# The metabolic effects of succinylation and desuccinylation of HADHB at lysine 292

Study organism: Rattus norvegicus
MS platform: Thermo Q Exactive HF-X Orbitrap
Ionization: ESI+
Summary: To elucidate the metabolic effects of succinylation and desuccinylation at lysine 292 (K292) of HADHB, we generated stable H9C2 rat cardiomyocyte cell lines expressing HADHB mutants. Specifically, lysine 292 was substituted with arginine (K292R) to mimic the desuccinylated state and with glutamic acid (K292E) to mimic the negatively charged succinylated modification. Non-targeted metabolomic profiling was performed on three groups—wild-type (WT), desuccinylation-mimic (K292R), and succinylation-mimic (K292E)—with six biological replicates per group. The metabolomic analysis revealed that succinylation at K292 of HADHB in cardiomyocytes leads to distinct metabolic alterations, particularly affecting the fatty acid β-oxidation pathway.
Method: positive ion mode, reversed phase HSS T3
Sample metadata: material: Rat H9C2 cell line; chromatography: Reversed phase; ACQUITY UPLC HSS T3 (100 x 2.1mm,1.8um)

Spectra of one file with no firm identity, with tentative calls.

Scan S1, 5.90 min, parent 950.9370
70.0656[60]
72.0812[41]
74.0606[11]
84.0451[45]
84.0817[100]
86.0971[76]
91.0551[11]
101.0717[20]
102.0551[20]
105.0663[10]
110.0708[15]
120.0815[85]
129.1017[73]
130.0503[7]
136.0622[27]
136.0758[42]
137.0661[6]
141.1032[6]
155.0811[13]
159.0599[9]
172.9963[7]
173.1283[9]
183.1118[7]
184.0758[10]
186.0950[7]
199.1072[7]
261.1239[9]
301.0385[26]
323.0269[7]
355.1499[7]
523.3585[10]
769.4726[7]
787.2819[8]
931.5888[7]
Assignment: By mass alone: 136.0758 C8H10NO+, 130.0503 C5H8NO3+, 110.0708 C5H8N3+, 105.0663 C3H9N2O2+, 102.0551 C4H8NO2+, 101.0717 C4H9N2O+, 91.0551 C7H7+, 86.0971 C5H12N+, 84.0451 C4H6NO+, 74.0606 C3H8NO+, 72.0812 C4H10N+, 70.0656 C4H8N+. Commonly read as 136.0758 (tyrosine immonium), 110.0708 (histidine immonium), 84.0451 (glutamate or glutamine fragment), though other structures fit. No formula scored well. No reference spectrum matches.

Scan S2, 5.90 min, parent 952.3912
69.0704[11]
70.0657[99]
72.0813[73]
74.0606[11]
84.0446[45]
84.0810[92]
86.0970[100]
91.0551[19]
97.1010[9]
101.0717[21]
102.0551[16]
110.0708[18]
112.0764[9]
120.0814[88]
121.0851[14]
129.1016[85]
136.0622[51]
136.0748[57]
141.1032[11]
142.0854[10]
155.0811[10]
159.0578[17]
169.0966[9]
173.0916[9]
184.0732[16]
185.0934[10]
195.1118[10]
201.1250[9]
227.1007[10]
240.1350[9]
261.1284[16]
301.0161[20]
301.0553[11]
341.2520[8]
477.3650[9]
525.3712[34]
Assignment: By mass alone: 173.0916 C7H13N2O3+, 112.0764 C6H10NO+, 110.0708 C5H8N3+, 102.0551 C4H8NO2+, 101.0717 C4H9N2O+, 97.1010 C7H13+, 91.0551 C7H7+, 86.0970 C5H12N+, 84.0810 C5H10N+, 84.0446 C4H6NO+, 74.0606 C3H8NO+, 72.0813 C4H10N+, 70.0657 C4H8N+, 69.0704 C5H9+. Commonly read as 110.0708 (histidine immonium), 91.0551 (benzyl or tropylium), 84.0810 (lysine or pipecolate immonium), though other structures fit. No formula scored well. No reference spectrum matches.

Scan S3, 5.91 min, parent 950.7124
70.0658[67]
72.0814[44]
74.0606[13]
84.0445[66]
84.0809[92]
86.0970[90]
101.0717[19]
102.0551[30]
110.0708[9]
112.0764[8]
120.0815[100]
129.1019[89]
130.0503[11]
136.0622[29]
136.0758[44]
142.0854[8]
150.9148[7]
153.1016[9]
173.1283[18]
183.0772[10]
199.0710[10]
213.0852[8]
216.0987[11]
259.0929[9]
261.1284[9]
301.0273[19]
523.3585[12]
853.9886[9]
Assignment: By mass alone: 136.0758 C8H10NO+, 130.0503 C5H8NO3+, 112.0764 C6H10NO+, 110.0708 C5H8N3+, 102.0551 C4H8NO2+, 101.0717 C4H9N2O+, 86.0970 C5H12N+, 84.0809 C5H10N+, 84.0445 C4H6NO+, 74.0606 C3H8NO+, 72.0814 C4H10N+, 70.0658 C4H8N+. Commonly read as 136.0758 (tyrosine immonium), 86.0970 (leucine or isoleucine immonium), 84.0809 (lysine or pipecolate immonium), though other structures fit. No formula scored well. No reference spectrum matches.

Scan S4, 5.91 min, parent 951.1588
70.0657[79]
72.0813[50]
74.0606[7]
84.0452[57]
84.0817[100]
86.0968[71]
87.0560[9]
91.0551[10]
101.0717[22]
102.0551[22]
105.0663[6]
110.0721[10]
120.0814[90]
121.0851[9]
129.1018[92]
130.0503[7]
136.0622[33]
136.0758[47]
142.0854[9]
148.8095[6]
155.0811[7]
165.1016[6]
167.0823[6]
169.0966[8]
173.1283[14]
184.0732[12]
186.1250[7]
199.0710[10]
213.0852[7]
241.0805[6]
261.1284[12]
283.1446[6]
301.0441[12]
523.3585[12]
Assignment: By mass alone: 136.0758 C8H10NO+, 130.0503 C5H8NO3+, 105.0663 C3H9N2O2+, 102.0551 C4H8NO2+, 101.0717 C4H9N2O+, 91.0551 C7H7+, 87.0560 C3H7N2O+, 86.0968 C5H12N+, 84.0452 C4H6NO+, 74.0606 C3H8NO+, 72.0813 C4H10N+, 70.0657 C4H8N+. Commonly read as 136.0758 (tyrosine immonium), 84.0452 (glutamate or glutamine fragment), 70.0657 (proline immonium), though other structures fit. No formula scored well. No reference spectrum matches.

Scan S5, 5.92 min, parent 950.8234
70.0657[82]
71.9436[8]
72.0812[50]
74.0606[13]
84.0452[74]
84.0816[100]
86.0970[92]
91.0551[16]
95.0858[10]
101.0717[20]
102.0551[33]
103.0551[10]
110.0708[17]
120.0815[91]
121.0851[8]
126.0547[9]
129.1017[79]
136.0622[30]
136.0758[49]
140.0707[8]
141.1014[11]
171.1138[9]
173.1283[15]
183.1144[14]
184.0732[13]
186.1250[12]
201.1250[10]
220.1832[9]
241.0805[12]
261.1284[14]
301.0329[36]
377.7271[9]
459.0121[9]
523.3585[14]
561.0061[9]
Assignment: By mass alone: 140.0707 C7H10NO2+, 136.0758 C8H10NO+, 110.0708 C5H8N3+, 102.0551 C4H8NO2+, 101.0717 C4H9N2O+, 95.0858 C7H11+, 91.0551 C7H7+, 86.0970 C5H12N+, 84.0816 C5H10N+, 84.0452 C4H6NO+, 74.0606 C3H8NO+, 72.0812 C4H10N+, 70.0657 C4H8N+. Commonly read as 136.0758 (tyrosine immonium), 110.0708 (histidine immonium), 91.0551 (benzyl or tropylium), though other structures fit. No formula scored well. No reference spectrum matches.

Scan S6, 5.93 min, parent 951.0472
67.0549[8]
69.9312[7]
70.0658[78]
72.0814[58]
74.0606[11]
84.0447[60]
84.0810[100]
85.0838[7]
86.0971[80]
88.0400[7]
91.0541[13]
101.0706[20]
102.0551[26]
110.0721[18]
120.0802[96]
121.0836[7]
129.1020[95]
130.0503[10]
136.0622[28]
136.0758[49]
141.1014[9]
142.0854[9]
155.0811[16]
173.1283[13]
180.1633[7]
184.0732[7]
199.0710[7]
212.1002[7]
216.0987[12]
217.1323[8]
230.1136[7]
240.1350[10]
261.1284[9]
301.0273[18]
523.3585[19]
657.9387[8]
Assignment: By mass alone: 136.0758 C8H10NO+, 130.0503 C5H8NO3+, 102.0551 C4H8NO2+, 101.0706 C4H9N2O+, 91.0541 C7H7+, 88.0400 C3H6NO2+, 86.0971 C5H12N+, 84.0810 C5H10N+, 84.0447 C4H6NO+, 74.0606 C3H8NO+, 72.0814 C4H10N+, 70.0658 C4H8N+, 67.0549 C5H7+. Commonly read as 136.0758 (tyrosine immonium), 84.0810 (lysine or pipecolate immonium), 84.0447 (glutamate or glutamine fragment), though other structures fit. No formula scored well. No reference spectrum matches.

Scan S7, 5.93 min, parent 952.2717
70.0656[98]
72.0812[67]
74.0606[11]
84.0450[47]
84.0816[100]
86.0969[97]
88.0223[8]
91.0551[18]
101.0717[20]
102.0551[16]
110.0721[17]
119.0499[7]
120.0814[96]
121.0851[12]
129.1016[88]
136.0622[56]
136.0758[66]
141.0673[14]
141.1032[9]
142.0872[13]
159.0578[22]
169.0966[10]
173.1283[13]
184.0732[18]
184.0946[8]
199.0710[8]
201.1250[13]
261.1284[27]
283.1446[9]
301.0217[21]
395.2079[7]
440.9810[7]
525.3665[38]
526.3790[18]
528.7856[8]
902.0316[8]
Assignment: By mass alone: 136.0758 C8H10NO+, 102.0551 C4H8NO2+, 101.0717 C4H9N2O+, 91.0551 C7H7+, 86.0969 C5H12N+, 84.0816 C5H10N+, 84.0450 C4H6NO+, 74.0606 C3H8NO+, 72.0812 C4H10N+, 70.0656 C4H8N+. Commonly read as 136.0758 (tyrosine immonium), 91.0551 (benzyl or tropylium), 84.0816 (lysine or pipecolate immonium), though other structures fit. No formula scored well. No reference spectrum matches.

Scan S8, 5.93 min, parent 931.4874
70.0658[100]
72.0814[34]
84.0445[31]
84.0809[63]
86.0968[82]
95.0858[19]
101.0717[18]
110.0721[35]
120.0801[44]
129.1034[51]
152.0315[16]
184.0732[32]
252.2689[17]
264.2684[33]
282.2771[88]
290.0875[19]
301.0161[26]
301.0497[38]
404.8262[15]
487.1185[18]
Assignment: By mass alone: 101.0717 C4H9N2O+, 95.0858 C7H11+, 86.0968 C5H12N+, 84.0809 C5H10N+, 84.0445 C4H6NO+, 72.0814 C4H10N+, 70.0658 C4H8N+. Commonly read as 84.0809 (lysine or pipecolate immonium), 84.0445 (glutamate or glutamine fragment), 70.0658 (proline immonium), though other structures fit. No formula scored well. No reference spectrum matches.
